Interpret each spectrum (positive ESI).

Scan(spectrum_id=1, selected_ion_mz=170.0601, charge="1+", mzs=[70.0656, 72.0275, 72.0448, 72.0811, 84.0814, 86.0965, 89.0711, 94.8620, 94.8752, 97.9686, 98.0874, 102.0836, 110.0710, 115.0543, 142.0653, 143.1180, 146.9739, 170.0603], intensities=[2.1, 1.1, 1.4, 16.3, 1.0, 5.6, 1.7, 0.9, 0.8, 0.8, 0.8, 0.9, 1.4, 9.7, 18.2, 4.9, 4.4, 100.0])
The ion is C11H8NO+. Observed at 0.7 min.

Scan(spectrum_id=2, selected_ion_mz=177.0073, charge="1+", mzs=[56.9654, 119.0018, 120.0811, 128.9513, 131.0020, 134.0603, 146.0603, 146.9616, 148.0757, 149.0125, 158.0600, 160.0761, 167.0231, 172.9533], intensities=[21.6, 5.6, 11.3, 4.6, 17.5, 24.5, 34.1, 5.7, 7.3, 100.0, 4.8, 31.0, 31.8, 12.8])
Likely metal adduct ion. Estimated probability 0.88. Observed at 1.0 min.

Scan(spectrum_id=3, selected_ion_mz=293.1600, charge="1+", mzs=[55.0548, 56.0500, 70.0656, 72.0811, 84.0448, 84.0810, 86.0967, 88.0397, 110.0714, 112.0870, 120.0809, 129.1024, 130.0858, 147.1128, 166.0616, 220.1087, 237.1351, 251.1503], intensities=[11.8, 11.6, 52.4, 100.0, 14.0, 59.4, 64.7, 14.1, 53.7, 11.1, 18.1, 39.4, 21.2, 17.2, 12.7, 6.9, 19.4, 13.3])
Mass differences fit C2H2O to 251.1503. By mass alone: 147.1128 C6H15N2O2+, 129.1024 C6H13N2O+, 120.0809 C8H10N+, 112.0870 C5H10N3+, 110.0714 C5H8N3+, 88.0397 C3H6NO2+, 86.0967 C5H12N+, 84.0810 C5H10N+, 84.0448 C4H6NO+, 72.0811 C4H10N+, 70.0656 C4H8N+, 56.0500 C3H6N+, 55.0548 C4H7+. Possible markers: 120.0809 (phenylalanine immonium), 110.0714 (histidine immonium), 86.0967 (leucine or isoleucine immonium). Observed at 0.8 min.

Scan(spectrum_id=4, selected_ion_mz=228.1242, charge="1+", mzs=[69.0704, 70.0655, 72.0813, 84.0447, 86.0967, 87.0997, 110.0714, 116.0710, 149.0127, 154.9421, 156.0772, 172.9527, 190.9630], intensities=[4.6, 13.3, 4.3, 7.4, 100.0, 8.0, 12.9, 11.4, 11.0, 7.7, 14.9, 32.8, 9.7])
By mass alone: 156.0772 C6H10N3O2+, 116.0710 C5H10NO2+, 86.0967 C5H12N+, 84.0447 C4H6NO+, 70.0655 C4H8N+. Possible markers: 86.0967 (leucine or isoleucine immonium). Observed at 0.9 min.

Scan(spectrum_id=5, selected_ion_mz=350.2194, charge="1+", mzs=[60.0448, 70.0655, 72.0811, 84.0811, 86.0967, 101.0713, 110.0713, 130.0862, 147.1128, 164.1186, 166.0613, 173.1288, 201.1238, 209.1404, 220.1084, 237.1348, 332.2077, 350.2195], intensities=[6.0, 19.3, 31.5, 17.9, 24.9, 6.6, 57.9, 6.0, 7.1, 20.1, 38.6, 56.2, 13.6, 15.1, 23.0, 100.0, 17.5, 66.9], annotation=["C2H6NO+", "C4H8N+", "C4H10N+", "C5H10N+", "C5H12N+", "C4H9N2O+", "C5H8N3+", "C6H12NO2+", "C6H15N2O2+", "C9H14N3+", "C7H8N3O2+", "C8H17N2O2+", "C9H17N2O3+", "C10H17N4O+", "C11H14N3O2+", "C11H17N4O2+", "C17H26N5O2+", "C17H28N5O3+ precursor"])
Tentative composition C17H28N5O3+. Estimated probability 0.74. Observed at 0.8 min.

Scan(spectrum_id=6, selected_ion_mz=281.1497, charge="1+", mzs=[70.0655, 72.0812, 84.0811, 86.0966, 119.0495, 120.0810, 136.0759, 137.0795, 281.1507], intensities=[4.4, 30.7, 9.1, 9.0, 5.8, 15.5, 100.0, 4.3, 4.9], annotation=["C4H8N+", "C4H10N+", "C5H10N+", "C5H12N+", "C8H7O+", "C8H10N+", "C8H10NO+", "", "C14H21N2O4+ precursor"])
Tentatively Val-Tyr, CC(C)C(N)C(=O)NC(Cc1ccc(O)cc1)C(=O)O or a related isomer (C14H20N2O4, [M+H]+). Estimated probability 0.67. Observed at 0.5 min.
Candidates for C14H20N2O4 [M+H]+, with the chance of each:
- 0.22 Val-Tyr, CC(C)C(N)C(=O)NC(Cc1ccc(O)cc1)C(=O)O
- 0.05 Tyrosyl-Valine, CC(C)C(NC(=O)C(N)Cc1ccc(O)cc1)C(=O)O
- 0.73 something else

Scan(spectrum_id=7, selected_ion_mz=588.3357, charge="1+", mzs=[70.0656, 72.0813, 84.0446, 84.0809, 86.0967, 101.0711, 102.0551, 116.0706, 129.0658, 129.1025, 130.0867, 147.1132, 155.0816, 173.0923, 201.0875, 260.1977, 329.1463, 588.3353], intensities=[24.6, 13.0, 38.1, 31.4, 29.3, 100.0, 13.2, 13.3, 13.2, 40.8, 22.6, 29.9, 15.1, 30.7, 28.6, 18.9, 38.3, 55.5], annotation=["C4H8N+", "C4H10N+", "C4H6NO+", "C5H10N+", "C5H12N+", "C4H9N2O+", "C4H8NO2+", "C5H10NO2+", "C5H9N2O2+", "C6H13N2O+", "C6H12NO2+", "C6H15N2O2+", "C7H11N2O2+", "C7H13N2O3+", "C8H13N2O4+", "C12H26N3O3+", "C13H21N4O6+", "C25H46N7O9+ precursor"])
Tentative composition C25H46N7O9+. Another ion of the same compound would help confirm this. Estimated probability 0.71. Observed at 0.5 min.

Scan(spectrum_id=8, selected_ion_mz=362.1925, charge="1+", mzs=[70.0656, 72.0812, 74.0604, 84.0447, 84.0811, 86.0965, 101.0711, 102.0551, 110.0713, 129.1026, 132.1023, 140.0707, 159.0766, 168.0665, 185.0922, 197.1290, 203.1028, 231.0976], intensities=[19.4, 12.4, 39.5, 20.3, 14.2, 29.2, 22.4, 28.2, 11.6, 19.3, 16.6, 42.7, 14.4, 21.0, 25.3, 12.6, 100.0, 60.3], annotation=["C4H8N+", "C4H10N+", "C3H8NO+", "C4H6NO+", "C5H10N+", "C5H12N+", "C4H9N2O+", "C4H8NO2+", "C5H8N3+", "C6H13N2O+", "C6H14NO2+", "C7H10NO2+", "C6H11N2O3+", "C8H10NO3+", "C8H13N2O3+", "C10H17N2O2+", "C8H15N2O4+", "C9H15N2O5+"])
Tentatively Thr-Glu-Ile, CCC(C)C(NC(=O)C(CCC(=O)O)NC(=O)C(N)C(C)O)C(=O)O or a related isomer (C15H27N3O7, [M+H]+). Estimated probability 0.51. Observed at 0.9 min.
Candidates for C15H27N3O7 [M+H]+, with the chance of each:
- 0.25 Thr-Glu-Leu, CC(C)CC(NC(=O)C(CCC(=O)O)NC(=O)C(N)C(C)O)C(=O)O
- 0.09 Thr-Glu-Ile, CCC(C)C(NC(=O)C(CCC(=O)O)NC(=O)C(N)C(C)O)C(=O)O
- 0.66 something else

Scan(spectrum_id=9, selected_ion_mz=279.0797, charge="1+", mzs=[70.0654, 84.0447, 84.0810, 86.0062, 86.0966, 100.0217, 110.0715, 120.0810, 129.1024, 132.0116, 134.0603, 146.0271, 148.0760, 149.0797, 174.0781, 190.0324, 192.0484, 221.0198], intensities=[28.9, 8.0, 17.6, 17.7, 15.7, 4.3, 5.5, 8.3, 7.0, 93.1, 26.6, 7.2, 100.0, 4.5, 5.5, 33.8, 16.9, 6.6], annotation=["C4H8N+", "C4H6NO+", "C5H10N+", "C3H4NS+", "", "C4H6NS+", "", "C8H10N+", "", "C4H6NO2S+", "C8H8NO+", "C5H8NO2S+", "C9H10NO+", "", "", "C10H8NOS+", "C10H10NOS+", ""])
Tentatively O=C(O)C1CSC(Cc2c[nH]c3ccc(O)cc23)N1 (C13H14N2O3S, [M+H]+). Estimated probability 0.68. Observed at 0.8 min.
Candidates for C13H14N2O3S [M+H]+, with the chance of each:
- 0.68 O=C(O)C1CSC(Cc2c[nH]c3ccc(O)cc23)N1
- 0.32 something else

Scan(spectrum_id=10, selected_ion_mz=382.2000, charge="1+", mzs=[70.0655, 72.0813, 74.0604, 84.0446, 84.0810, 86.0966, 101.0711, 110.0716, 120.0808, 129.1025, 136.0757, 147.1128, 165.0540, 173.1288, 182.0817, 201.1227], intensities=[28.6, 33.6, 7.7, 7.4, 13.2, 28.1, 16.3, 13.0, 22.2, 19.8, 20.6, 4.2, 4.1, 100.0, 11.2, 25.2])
By mass alone: 173.1288 C8H17N2O2+, 136.0757 C8H10NO+, 129.1025 C6H13N2O+, 120.0808 C8H10N+, 110.0716 C5H8N3+, 101.0711 C4H9N2O+, 86.0966 C5H12N+, 84.0810 C5H10N+, 84.0446 C4H6NO+, 74.0604 C3H8NO+, 72.0813 C4H10N+, 70.0655 C4H8N+. Possible markers: 136.0757 (tyrosine immonium), 120.0808 (phenylalanine immonium), 86.0966 (leucine or isoleucine immonium). Observed at 0.8 min.

Scan(spectrum_id=11, selected_ion_mz=566.2940, charge="1+", mzs=[70.0656, 72.0813, 110.0715, 164.1189, 166.0615, 209.1401, 220.1085, 223.1558, 237.1350, 251.1511, 350.2205, 467.2254, 566.2946], intensities=[4.3, 7.9, 71.4, 12.6, 54.8, 22.7, 33.7, 18.4, 100.0, 20.0, 20.9, 9.5, 12.8], annotation=["C4H8N+", "C4H10N+", "C5H8N3+", "C9H14N3+", "C7H8N3O2+", "C10H17N4O+", "C11H14N3O2+", "C11H19N4O+", "C11H17N4O2+", "C12H19N4O2+", "", "C20H31N6O7+", "C25H40N7O8+ precursor"])
Tentative composition C25H40N7O8+. Estimated probability 0.75. Observed at 0.7 min.

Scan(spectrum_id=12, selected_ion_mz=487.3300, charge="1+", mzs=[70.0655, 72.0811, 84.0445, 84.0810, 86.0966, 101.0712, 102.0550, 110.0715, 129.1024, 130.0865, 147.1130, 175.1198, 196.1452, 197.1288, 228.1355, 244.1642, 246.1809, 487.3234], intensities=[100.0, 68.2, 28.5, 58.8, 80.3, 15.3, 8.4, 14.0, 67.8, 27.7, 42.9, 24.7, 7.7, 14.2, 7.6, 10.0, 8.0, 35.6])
By mass alone: 147.1130 C6H15N2O2+, 130.0865 C6H12NO2+, 129.1024 C6H13N2O+, 110.0715 C5H8N3+, 102.0550 C4H8NO2+, 101.0712 C4H9N2O+, 86.0966 C5H12N+, 84.0810 C5H10N+, 84.0445 C4H6NO+, 72.0811 C4H10N+, 70.0655 C4H8N+. Possible markers: 86.0966 (leucine or isoleucine immonium), 84.0810 (lysine or pipecolate immonium), 84.0445 (glutamate or glutamine fragment). Observed at 0.5 min.

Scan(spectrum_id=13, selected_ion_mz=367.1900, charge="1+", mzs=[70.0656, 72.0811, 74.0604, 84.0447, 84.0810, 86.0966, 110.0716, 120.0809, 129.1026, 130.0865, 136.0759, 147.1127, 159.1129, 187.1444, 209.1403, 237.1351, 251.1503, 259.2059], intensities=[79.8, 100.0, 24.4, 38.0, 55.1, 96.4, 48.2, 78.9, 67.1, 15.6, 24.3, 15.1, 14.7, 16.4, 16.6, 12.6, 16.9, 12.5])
Formula candidates: C18H28ClN4O2+ 0.22. By mass alone: 159.1129 C7H15N2O2+, 147.1127 C6H15N2O2+, 136.0759 C8H10NO+, 130.0865 C6H12NO2+, 129.1026 C6H13N2O+, 120.0809 C8H10N+, 110.0716 C5H8N3+, 86.0966 C5H12N+, 84.0810 C5H10N+, 84.0447 C4H6NO+, 74.0604 C3H8NO+, 72.0811 C4H10N+, 70.0656 C4H8N+. Possible markers: 136.0759 (tyrosine immonium), 120.0809 (phenylalanine immonium), 110.0716 (histidine immonium). Observed at 0.8 min.

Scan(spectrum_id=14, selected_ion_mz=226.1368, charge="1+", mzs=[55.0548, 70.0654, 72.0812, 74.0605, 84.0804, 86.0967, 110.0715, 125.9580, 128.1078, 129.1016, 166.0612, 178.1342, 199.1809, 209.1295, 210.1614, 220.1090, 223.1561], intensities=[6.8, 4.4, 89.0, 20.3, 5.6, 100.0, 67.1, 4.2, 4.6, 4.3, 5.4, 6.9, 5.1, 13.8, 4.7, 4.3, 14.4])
By mass alone: 110.0715 C5H8N3+, 86.0967 C5H12N+, 84.0804 C5H10N+, 72.0812 C4H10N+, 55.0548 C4H7+. Possible markers: 110.0715 (histidine immonium), 86.0967 (leucine or isoleucine immonium). Observed at 0.9 min.

Scan(spectrum_id=15, selected_ion_mz=760.4207, charge="1+", mzs=[84.0447, 84.0808, 86.0966, 101.0711, 102.0551, 129.1025, 130.0863, 145.0976, 147.1132, 155.0818, 173.0925, 201.0874, 226.1192, 240.0982, 258.1096, 260.1983, 371.2297, 760.4222], intensities=[30.0, 31.3, 19.6, 51.4, 20.7, 44.1, 21.9, 30.1, 30.2, 100.0, 60.7, 71.0, 71.9, 30.3, 25.6, 19.7, 20.8, 39.6], annotation=["C4H6NO+", "C5H10N+", "C5H12N+", "C4H9N2O+", "C4H8NO2+", "C6H13N2O+", "C6H12NO2+", "C6H13N2O2+", "C6H15N2O2+", "C7H11N2O2+", "C7H13N2O3+", "C8H13N2O4+", "C10H16N3O3+", "C10H14N3O4+", "", "", "", "C32H58N9O12+ precursor"])
Ion C32H58N9O12+, likely [M+H]+ of C32H57N9O12; structure open. Class: Carboxylic acids and derivatives. Estimated probability 0.83. Observed at 0.5 min.

Scan(spectrum_id=16, selected_ion_mz=454.2279, charge="1+", mzs=[70.0656, 72.0811, 84.0810, 86.0967, 110.0714, 120.0807, 123.0530, 129.1023, 136.0762, 156.0768, 236.1371, 282.1429, 307.1748, 335.1692, 353.1801, 392.2279, 436.2173, 454.2277], intensities=[30.4, 23.0, 20.3, 19.8, 12.8, 10.9, 4.9, 10.7, 24.4, 8.3, 8.0, 12.2, 16.5, 12.1, 48.7, 22.9, 11.6, 100.0], annotation=["C4H8N+", "C4H10N+", "C5H10N+", "C5H12N+", "C5H8N3+", "C8H10N+", "C4H8N2NaO+", "C6H13N2O+", "C8H10NO+", "C6H10N3O2+", "C10H19N3NaO2+", "C11H21N3NaO4+", "", "C14H24N4NaO4+", "C14H26N4NaO5+", "C17H31N5NaO4+", "C18H31N5NaO6+", "C18H33N5NaO7+ precursor"])
Tentative composition C18H33N5NaO7+. Estimated probability 0.63. Observed at 0.5 min.
Candidates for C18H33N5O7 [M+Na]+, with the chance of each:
- 0.09 CC(C)CC(NC(=O)C(N)CCC(N)=O)C(=O)NC(C)C(=O)NC(C(=O)O)C(C)O (in silico)
- 0.04 CCC(C)C(NC(=O)C(N)CCC(N)=O)C(=O)NC(C)C(=O)NC(C(=O)O)C(C)O (in silico)
- 0.87 something else

Scan(spectrum_id=17, selected_ion_mz=434.2044, charge="1+", mzs=[70.0655, 72.0811, 74.0602, 84.0446, 84.0811, 86.0966, 110.0714, 129.1026, 130.0502, 130.0650, 147.0767, 159.0918, 170.0603, 175.1195, 191.1031, 197.1288, 215.1396, 248.1241], intensities=[41.4, 26.6, 37.8, 37.9, 36.5, 86.2, 24.7, 28.4, 61.1, 37.4, 100.0, 54.4, 24.0, 21.1, 20.3, 18.2, 35.0, 33.8], annotation=["C4H8N+", "C4H10N+", "C3H8NO+", "C4H6NO+", "C5H10N+", "C5H12N+", "C5H8N3+", "C6H13N2O+", "C5H8NO3+", "C9H8N+", "C5H11N2O3+", "C10H11N2+", "C11H8NO+", "C6H15N4O2+", "C7H15N2O4+", "C10H17N2O2+", "C10H19N2O3+", "C9H18N3O5+"])
Likely CC(O)C(NC(=O)C(N)Cc1c[nH]c2ccccc12)C(=O)NC(CCC(N)=O)C(=O)O or a close isomer (C20H27N5O6, [M+H]+). Estimated probability 0.73. Observed at 0.6 min.
Candidates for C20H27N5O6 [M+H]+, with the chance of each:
- 0.73 CC(O)C(NC(=O)C(N)Cc1c[nH]c2ccccc12)C(=O)NC(CCC(N)=O)C(=O)O
- 0.27 something else

Scan(spectrum_id=18, selected_ion_mz=256.2020, charge="1+", mzs=[70.0656, 72.0811, 84.0810, 86.0965, 110.0713, 112.0869, 112.1125, 129.1022, 129.1388, 138.1277, 140.0683, 157.1084, 157.1337, 167.1547, 183.1496, 228.1831, 228.2076, 256.2028], intensities=[24.7, 11.0, 100.0, 26.1, 20.9, 5.0, 5.6, 5.5, 21.2, 12.6, 10.9, 10.8, 4.9, 5.1, 42.3, 12.8, 34.9, 11.7], annotation=["C4H8N+", "C4H10N+", "C5H10N+", "C5H12N+", "C5H8N3+", "C5H10N3+", "C7H14N+", "C6H13N2O+", "C7H17N2+", "C9H16N+", "", "", "C8H17N2O+", "C10H19N2+", "C10H19N2O+", "", "C12H26N3O+", "C13H26N3O2+ precursor"])
Tentative composition C13H26N3O2+. Estimated probability 0.71. Observed at 0.7 min.

Scan(spectrum_id=19, selected_ion_mz=235.1082, charge="1+", mzs=[60.0450, 70.0655, 84.0809, 86.0969, 87.0555, 91.0541, 110.0720, 120.0811, 129.1024, 130.0657, 144.0813, 162.0921, 172.9528, 189.1018, 193.9305, 207.1135, 211.9418], intensities=[26.8, 14.6, 12.7, 12.7, 25.6, 5.9, 4.0, 100.0, 6.4, 4.4, 18.9, 24.7, 15.5, 4.9, 5.2, 56.1, 12.4], annotation=["C2H6NO+", "C4H8N+", "C5H10N+", "", "C3H7N2O+", "C7H7+", "", "C8H10N+", "", "C9H8N+", "C10H10N+", "C10H12NO+", "", "C11H13N2O+", "", "C11H15N2O2+", ""])
Tentatively CYCLO(-PHE-SER), O=C1NC(Cc2ccccc2)C(=O)NC1CO or a related isomer (C12H14N2O3, [M+H]+). Estimated probability 0.60. Observed at 1.0 min.
Candidates, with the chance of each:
- 0.60 CYCLO(-PHE-SER), O=C1NC(Cc2ccccc2)C(=O)NC1CO as [M+H]+
- 0.06 Ser-phe, NC(CO)C(=O)NC(Cc1ccccc1)C(=O)O as [M+H-H2O]+
- 0.34 something else

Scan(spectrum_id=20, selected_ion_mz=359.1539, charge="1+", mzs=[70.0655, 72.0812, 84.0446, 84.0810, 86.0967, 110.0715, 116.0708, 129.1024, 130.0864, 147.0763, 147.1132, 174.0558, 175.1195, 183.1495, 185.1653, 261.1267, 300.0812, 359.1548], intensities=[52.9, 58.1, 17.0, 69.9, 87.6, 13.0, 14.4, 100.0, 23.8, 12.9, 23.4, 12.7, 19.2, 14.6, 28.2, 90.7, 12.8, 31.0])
Formula candidates: C18H23N4O2S+ 0.66. The first would be C18H22N4O2S as [M+H]+. Assuming C18H23N4O2S+: assigned ions: 300.0812 C15H14N3O2S+, 183.1495 C10H19N2O+, 175.1195 C6H15N4O2+, 174.0558 C10H8NO2+, 147.1132 C6H15N2O2+, 130.0864 C6H12NO2+, 129.1024 C6H13N2O+, 116.0708 C5H10NO2+, 110.0715 C5H8N3+, 86.0967 C5H12N+, 84.0810 C5H10N+, 84.0446 C4H6NO+, 72.0812 C4H10N+, 70.0655 C4H8N+. Mass differences fit C3H9N to 300.0812. Observed at 0.5 min.

Scan(spectrum_id=21, selected_ion_mz=571.2667, charge="1+", mzs=[70.0655, 72.0812, 84.0810, 110.0715, 126.0920, 129.1022, 150.0586, 155.0927, 168.0769, 186.0877, 221.1042, 244.1666, 248.1145, 249.0995, 266.1254, 285.1561, 422.2170, 571.2593], intensities=[20.0, 18.2, 5.9, 100.0, 6.8, 8.1, 10.6, 39.7, 8.1, 7.2, 8.2, 9.1, 9.3, 22.6, 34.2, 8.4, 9.4, 15.4], annotation=["C4H8N+", "C4H10N+", "C5H10N+", "C5H8N3+", "C7H12NO+", "C6H13N2O+", "C5H12NO2S+", "C6H11N4O+", "C7H10N3O2+", "C7H12N3O3+", "C10H13N4O2+", "C11H22N3O3+", "C11H14N5O2+", "C11H13N4O3+", "C11H16N5O3+", "C12H21N4O4+", "", ""])
Likely CSCCC(NC(=O)C(NC(=O)CNC(=O)C(CCC(N)=O)NC(=O)C(N)Cc1cnc[nH]1)C(C)C)C(=O)O or a close isomer (C23H38N8O7S, [M+H]+). Estimated probability 0.72. Observed at 0.5 min.
Candidates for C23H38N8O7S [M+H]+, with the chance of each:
- 0.72 CSCCC(NC(=O)C(NC(=O)CNC(=O)C(CCC(N)=O)NC(=O)C(N)Cc1cnc[nH]1)C(C)C)C(=O)O
- 0.28 something else

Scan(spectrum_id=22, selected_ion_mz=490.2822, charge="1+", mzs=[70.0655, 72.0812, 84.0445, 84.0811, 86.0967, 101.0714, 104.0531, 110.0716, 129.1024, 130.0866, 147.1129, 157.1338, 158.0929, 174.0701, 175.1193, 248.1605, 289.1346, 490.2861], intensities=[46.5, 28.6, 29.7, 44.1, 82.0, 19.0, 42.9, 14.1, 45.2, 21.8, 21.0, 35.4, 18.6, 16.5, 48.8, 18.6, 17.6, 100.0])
By mass alone: 158.0929 C6H12N3O2+, 157.1338 C8H17N2O+, 147.1129 C6H15N2O2+, 130.0866 C6H12NO2+, 129.1024 C6H13N2O+, 110.0716 C5H8N3+, 101.0714 C4H9N2O+, 86.0967 C5H12N+, 84.0811 C5H10N+, 84.0445 C4H6NO+, 72.0812 C4H10N+, 70.0655 C4H8N+. Possible markers: 110.0716 (histidine immonium), 86.0967 (leucine or isoleucine immonium), 84.0811 (lysine or pipecolate immonium). Observed at 0.5 min.

Scan(spectrum_id=23, selected_ion_mz=627.3850, charge="1+", mzs=[70.0655, 72.0812, 84.0811, 86.0966, 87.0556, 101.0713, 129.1026, 147.1133, 185.1652, 213.1599, 226.1552, 244.1659, 270.1818, 341.1824, 384.2248, 398.2056, 415.2324, 627.3857], intensities=[59.7, 38.4, 25.2, 35.5, 6.3, 13.7, 30.9, 34.4, 47.8, 26.0, 24.2, 100.0, 13.9, 7.4, 6.6, 12.5, 6.2, 56.9], annotation=["C4H8N+", "C4H10N+", "C5H10N+", "C5H12N+", "C3H7N2O+", "C4H9N2O+", "C6H13N2O+", "C6H15N2O2+", "C10H21N2O+", "C11H21N2O2+", "C11H20N3O2+", "C11H22N3O3+", "C13H24N3O3+", "C15H25N4O5+", "C17H30N5O5+", "C19H30N2O7+•", "C21H35O8+", "C28H51N8O8+ precursor"])
Ion C28H51N8O8+, likely [M+H]+ of C28H50N8O8; structure open. Estimated probability 0.80. Observed at 0.5 min.

Scan(spectrum_id=24, selected_ion_mz=231.1705, charge="1+", mzs=[60.0813, 72.0812, 84.0810, 85.0286, 86.0966, 88.0395, 129.1023, 173.0810, 231.1714], intensities=[6.5, 49.3, 5.2, 55.4, 100.0, 5.0, 4.4, 8.5, 5.7], annotation=["C3H10N+", "C4H10N+", "C5H10N+", "C4H5O2+", "C5H12N+", "C3H6NO2+", "C6H13N2O+", "", "C11H23N2O3+ precursor"])
Tentatively ValylIsoleucine, CCC(C)C(NC(=O)C(N)C(C)C)C(=O)O or a related isomer (C11H22N2O3, [M+H]+). Class: Carboxylic acids and derivatives. Estimated probability 0.51. Observed at 0.7 min.

Scan(spectrum_id=25, selected_ion_mz=401.3127, charge="1+", mzs=[70.0655, 72.0811, 84.0445, 84.0810, 86.0967, 101.0710, 110.0715, 116.0706, 129.1020, 156.0769, 175.1193, 183.1496, 211.1445, 342.2390, 401.3168], intensities=[37.3, 28.5, 9.6, 100.0, 33.0, 4.2, 12.1, 8.0, 13.3, 7.8, 18.2, 21.7, 11.3, 11.6, 25.7], annotation=["C4H8N+", "C4H10N+", "C4H6NO+", "C5H10N+", "C5H12N+", "C4H9N2O+", "C5H8N3+", "C5H10NO2+", "C6H13N2O+", "C6H10N3O2+", "C6H15N4O2+", "C10H19N2O+", "C11H19N2O2+", "C17H32N3O4+", "C20H41N4O4+ precursor"])
Tentative composition C20H41N4O4+. Estimated probability 0.74. Observed at 0.6 min.

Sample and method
Organism: Mus musculus
Instrument: Q Exactive
Method: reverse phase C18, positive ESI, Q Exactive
Extract: methanol-water (1:1)
Material: colon
Project: ABX 3D Mouse Plates 1-16
Repository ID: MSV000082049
